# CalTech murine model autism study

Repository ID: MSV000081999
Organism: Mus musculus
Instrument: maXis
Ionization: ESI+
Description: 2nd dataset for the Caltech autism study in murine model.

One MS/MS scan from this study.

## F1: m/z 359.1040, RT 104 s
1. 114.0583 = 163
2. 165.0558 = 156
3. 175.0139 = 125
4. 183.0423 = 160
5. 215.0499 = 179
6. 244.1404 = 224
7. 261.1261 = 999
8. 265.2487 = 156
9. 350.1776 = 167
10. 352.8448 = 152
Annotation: C11H24N2O7PS+; most likely C11H23N2O7PS as [M+H]+. No structure assigned. A better scan would help confirm this.
Peaks: 261.1261 C11H21N2O3S+ (H3PO4 lost); 215.0499 C6H16O4PS+; 183.0423 C4H11N2O4S+
Chance of each structure for C11H23N2O7PS [M+H]+: Phosphopantetheine, CC(C)(COP(=O)(O)O)C(O)C(=O)NCCC(=O)NCCS: 34%; not listed: 66%
